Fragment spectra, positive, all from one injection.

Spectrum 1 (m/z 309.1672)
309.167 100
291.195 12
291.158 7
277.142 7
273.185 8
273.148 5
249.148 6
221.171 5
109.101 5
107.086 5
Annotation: Likely formula C15H26O5 ([M+Na]+, ion C15H26NaO5+). This ion alone may not settle the call. Confidence 0.82. Elutes at 8.1 min.

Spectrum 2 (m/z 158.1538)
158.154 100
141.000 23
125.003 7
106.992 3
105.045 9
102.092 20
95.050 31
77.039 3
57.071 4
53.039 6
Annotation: Likely formula C9H19NO ([M+H]+, ion C9H20NO+). Elutes at 8.1 min.

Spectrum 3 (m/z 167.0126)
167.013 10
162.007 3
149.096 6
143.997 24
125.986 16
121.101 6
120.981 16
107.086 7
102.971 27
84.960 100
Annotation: Reads as inorganic or metal-containing ion. Confidence 0.80. Elutes at 8.1 min.

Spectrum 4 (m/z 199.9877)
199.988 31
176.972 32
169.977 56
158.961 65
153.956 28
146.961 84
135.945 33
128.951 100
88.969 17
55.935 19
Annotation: Reads as inorganic or metal-containing ion. Confidence 0.80. Elutes at 8.1 min.

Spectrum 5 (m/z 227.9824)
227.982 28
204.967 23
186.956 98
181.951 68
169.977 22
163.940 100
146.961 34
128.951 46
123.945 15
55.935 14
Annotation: Reads as inorganic or metal-containing ion. Confidence 0.80. Elutes at 8.1 min.

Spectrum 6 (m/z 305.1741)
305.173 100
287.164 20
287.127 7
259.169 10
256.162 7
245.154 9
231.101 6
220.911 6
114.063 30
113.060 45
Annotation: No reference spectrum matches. No confident formula. Precursor loses H2O to 287.164, CH2O2 to 259.169, C2H4O2 to 245.154. Small ions: 113.060 C6H9O2+. Elutes at 8.1 min.

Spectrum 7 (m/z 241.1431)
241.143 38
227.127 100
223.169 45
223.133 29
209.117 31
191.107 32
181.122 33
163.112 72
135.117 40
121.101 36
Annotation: Likely formula C13H20O4 ([M+H]+, ion C13H21O4+). Confidence 0.88. Elutes at 8.1 min.

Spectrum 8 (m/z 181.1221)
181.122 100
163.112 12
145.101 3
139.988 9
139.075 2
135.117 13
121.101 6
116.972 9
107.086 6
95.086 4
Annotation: Tentatively Dihydroactinidiolide, CC1(C)CCCC2(C)OC(=O)C=C12 (C11H16O2, [M+H]+). Confidence 0.55. Elutes at 8.2 min.
Possible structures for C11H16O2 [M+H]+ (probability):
  Dihydroactinidiolide, CC1(C)CCCC2(C)OC(=O)C=C12 0.55
  something else 0.45

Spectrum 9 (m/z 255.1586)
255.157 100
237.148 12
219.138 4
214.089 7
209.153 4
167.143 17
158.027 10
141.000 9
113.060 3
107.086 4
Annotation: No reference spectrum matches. No confident formula. Precursor loses H2O to 237.148, 2 H2O to 219.138, CH2O2 to 209.153. Small ions: 167.143 C11H19O+, 113.060 C6H9O2+, 107.086 C8H11+. Elutes at 8.2 min.

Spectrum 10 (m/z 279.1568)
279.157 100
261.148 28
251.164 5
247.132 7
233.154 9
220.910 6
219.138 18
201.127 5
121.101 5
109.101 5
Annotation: Best ion formula, uncertain: C14H24NaO4+. This ion alone may not settle the call. Confidence 0.86. Elutes at 8.2 min.

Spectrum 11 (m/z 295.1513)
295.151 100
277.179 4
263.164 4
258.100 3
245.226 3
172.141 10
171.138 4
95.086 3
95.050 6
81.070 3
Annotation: Likely formula C14H24O5 ([M+Na]+, ion C14H24NaO5+). This ion alone may not settle the call. Confidence 0.93. Elutes at 8.2 min.

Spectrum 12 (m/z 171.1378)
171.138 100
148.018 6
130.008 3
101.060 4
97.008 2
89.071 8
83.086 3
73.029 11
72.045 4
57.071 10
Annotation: Likely formula C10H18O2 ([M+H]+, ion C10H19O2+). Confidence 0.81. Elutes at 8.2 min.

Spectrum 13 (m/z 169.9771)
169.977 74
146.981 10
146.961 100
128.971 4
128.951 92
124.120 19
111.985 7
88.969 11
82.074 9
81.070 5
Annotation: Reads as inorganic or metal-containing ion. Confidence 0.80. Elutes at 8.3 min.

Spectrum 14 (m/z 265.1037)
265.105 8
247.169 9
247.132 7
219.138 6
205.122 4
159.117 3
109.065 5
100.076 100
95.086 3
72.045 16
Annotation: Best ion formula, uncertain: C12H18NaO5+. This ion alone may not settle the call. Much of the strong signal is not assigned to this ion. Elutes at 8.3 min.

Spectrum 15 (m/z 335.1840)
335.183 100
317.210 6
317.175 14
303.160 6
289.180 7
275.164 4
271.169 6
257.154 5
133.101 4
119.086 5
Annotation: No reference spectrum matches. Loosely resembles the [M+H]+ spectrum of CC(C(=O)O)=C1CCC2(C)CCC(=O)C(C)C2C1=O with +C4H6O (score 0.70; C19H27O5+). Formula candidates: C19H27O5+ (score 0.89, explains 85%). Precursor loses H2O to 317.175, CH2O2 to 289.180, C2H4O2 to 275.164, CH2O2 + H2O to 271.169. Small ions: 133.101 C10H13+, 119.086 C9H11+. Elutes at 8.4 min.

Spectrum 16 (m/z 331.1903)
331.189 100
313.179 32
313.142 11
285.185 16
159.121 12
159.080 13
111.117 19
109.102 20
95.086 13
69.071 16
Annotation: The ion is C20H27O4+. Confidence 0.99. Elutes at 8.4 min.

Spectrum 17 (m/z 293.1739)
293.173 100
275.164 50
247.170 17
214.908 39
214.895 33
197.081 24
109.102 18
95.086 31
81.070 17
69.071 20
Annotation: Best ion formula, uncertain: C17H25O4+. Confidence 0.88. Elutes at 8.5 min.

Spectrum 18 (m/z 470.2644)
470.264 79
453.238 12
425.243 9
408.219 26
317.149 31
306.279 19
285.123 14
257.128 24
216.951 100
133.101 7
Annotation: The ion is C26H36N3O5+. A better scan would help confirm this. Elutes at 8.5 min.

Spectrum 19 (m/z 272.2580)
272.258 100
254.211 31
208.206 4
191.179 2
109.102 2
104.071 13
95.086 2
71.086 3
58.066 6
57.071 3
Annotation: The ion is C16H34NO2+. Elutes at 8.5 min.

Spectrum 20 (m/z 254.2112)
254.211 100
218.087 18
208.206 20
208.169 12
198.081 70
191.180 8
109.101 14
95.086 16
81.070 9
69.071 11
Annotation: The ion is C15H28NO2+. Confidence 0.98. Elutes at 8.5 min.

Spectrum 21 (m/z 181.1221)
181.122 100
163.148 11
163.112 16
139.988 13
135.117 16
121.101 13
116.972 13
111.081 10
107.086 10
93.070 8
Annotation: Likely formula C11H16O2 ([M+H]+, ion C11H17O2+). Confidence 0.74. Elutes at 8.5 min.
Possible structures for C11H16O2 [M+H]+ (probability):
  Dihydroactinidiolide, CC1(C)CCCC2(C)OC(=O)C=C12 0.19
  something else 0.81

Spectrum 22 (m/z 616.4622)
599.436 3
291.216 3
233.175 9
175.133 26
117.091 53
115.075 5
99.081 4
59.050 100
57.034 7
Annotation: [M+NH4]+ of C30H62O11, probably PPG (10), CC(O)COC(C)COC(C)COC(C)COC(C)COC(C)COC(C)COC(C)COC(C)COC(C)CO. Class: Organooxygen compounds. Confidence 0.81. Elutes at 8.6 min.
Possible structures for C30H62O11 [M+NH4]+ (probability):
  PPG (10), CC(O)COC(C)COC(C)COC(C)COC(C)COC(C)COC(C)COC(C)COC(C)COC(C)CO 0.81
  CC(O)COC(C)COC(C)COC(C)COC(C)COCC(C)OCC(C)OCC(C)OCC(C)OCC(C)O 0.06
  something else 0.13

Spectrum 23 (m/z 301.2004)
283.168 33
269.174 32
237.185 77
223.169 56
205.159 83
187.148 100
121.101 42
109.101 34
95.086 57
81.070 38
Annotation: Likely formula C16H28O5 ([M+H]+, ion C16H29O5+). Confidence 0.83. Elutes at 8.6 min.

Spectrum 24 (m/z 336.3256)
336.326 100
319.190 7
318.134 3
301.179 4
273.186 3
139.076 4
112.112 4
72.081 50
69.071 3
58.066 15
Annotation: Best ion formula, uncertain: C22H42NO+. A better scan would help confirm this. Confidence 0.87. Elutes at 8.6 min.

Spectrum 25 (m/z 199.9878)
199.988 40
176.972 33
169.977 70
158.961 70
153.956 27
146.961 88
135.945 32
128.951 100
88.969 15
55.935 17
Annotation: Reads as inorganic or metal-containing ion. Confidence 0.80. Elutes at 8.6 min.

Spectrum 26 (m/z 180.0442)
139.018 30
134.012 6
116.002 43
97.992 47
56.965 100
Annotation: Likely calcium adduct ion: CaC6H10N3O+. Confidence 0.90. Elutes at 8.6 min.

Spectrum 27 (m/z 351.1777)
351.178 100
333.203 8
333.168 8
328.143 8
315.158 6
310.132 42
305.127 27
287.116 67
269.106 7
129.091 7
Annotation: Best ion formula, uncertain: C17H28NaO6+. This ion alone may not settle the call. Elutes at 8.6 min.

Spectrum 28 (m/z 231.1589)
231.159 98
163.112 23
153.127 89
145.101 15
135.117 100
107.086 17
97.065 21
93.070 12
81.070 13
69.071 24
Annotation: [M+H]+ of C12H22O4; a weak lead is 11-methoxy-11-oxoundecanoic acid, COC(=O)CCCCCCCCCC(=O)O or something close to it. Confidence 0.51. Elutes at 8.6 min.
Possible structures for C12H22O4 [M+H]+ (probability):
  11-methoxy-11-oxoundecanoic acid, COC(=O)CCCCCCCCCC(=O)O 0.11
  Dodecanedioic acid, O=C(O)CCCCCCCCCCC(=O)O 0.11
  something else 0.78

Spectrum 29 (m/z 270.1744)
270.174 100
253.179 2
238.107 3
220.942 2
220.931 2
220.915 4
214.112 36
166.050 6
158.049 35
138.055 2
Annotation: Likely formula C12H23N5S ([M+H]+, ion C12H24N5S+). A better scan would help confirm this. Confidence 0.76. Elutes at 8.6 min.
Possible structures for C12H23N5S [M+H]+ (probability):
  CSc1nc(NCC(C)C)nc(NCC(C)C)n1 0.05
  CSc1nc(NC(C)(C)C)nc(NC(C)(C)C)n1 0.05
  something else 0.90

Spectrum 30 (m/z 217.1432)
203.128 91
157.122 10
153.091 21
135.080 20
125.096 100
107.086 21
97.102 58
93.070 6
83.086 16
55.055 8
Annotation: [M+H]+ of C11H20O4, probably Dimethyl azelate, COC(=O)CCCCCCCC(=O)OC. Class: Fatty Acyls. Confidence 0.71. Elutes at 8.7 min.
Possible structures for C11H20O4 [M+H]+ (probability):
  Dimethyl azelate, COC(=O)CCCCCCCC(=O)OC 0.71
  10-Methoxy-10-oxodecanoic acid, COC(=O)CCCCCCCCC(=O)O 0.04
  something else 0.25

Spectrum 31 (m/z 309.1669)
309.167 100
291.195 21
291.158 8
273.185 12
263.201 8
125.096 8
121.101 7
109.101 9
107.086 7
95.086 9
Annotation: Likely formula C15H26O5 ([M+Na]+, ion C15H26NaO5+). This ion alone may not settle the call. Confidence 0.89. Elutes at 8.7 min.

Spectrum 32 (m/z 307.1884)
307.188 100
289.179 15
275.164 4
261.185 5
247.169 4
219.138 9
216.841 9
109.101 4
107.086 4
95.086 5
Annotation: Best ion formula, uncertain: C16H28NaO4+. This ion alone may not settle the call. Confidence 0.89. Elutes at 8.7 min.

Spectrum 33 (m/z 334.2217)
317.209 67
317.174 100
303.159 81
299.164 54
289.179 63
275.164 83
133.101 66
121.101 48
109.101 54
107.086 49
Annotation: Likely formula C16H28O6 ([M+NH4]+, ion C16H32NO6+). A better scan would help confirm this. Confidence 0.83. Elutes at 8.8 min.

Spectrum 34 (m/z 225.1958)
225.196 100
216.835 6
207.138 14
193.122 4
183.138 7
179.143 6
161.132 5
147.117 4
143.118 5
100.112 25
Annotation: Tentatively Dicyclohexylurea, O=C(NC1CCCCC1)NC1CCCCC1 (C13H24N2O, [M+H]+). Confidence 0.68. Elutes at 8.8 min.
Possible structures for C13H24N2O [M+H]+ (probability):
  Dicyclohexylurea, O=C(NC1CCCCC1)NC1CCCCC1 0.68
  something else 0.32

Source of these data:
Source given for the study: environmental samples
Preparation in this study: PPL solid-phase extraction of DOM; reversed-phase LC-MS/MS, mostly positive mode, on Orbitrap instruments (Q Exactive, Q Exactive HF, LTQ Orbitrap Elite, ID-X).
This injection: method: laboratory 8; extract: PPL solid-phase extraction; material: algae extract 45% in marine DOM
Project: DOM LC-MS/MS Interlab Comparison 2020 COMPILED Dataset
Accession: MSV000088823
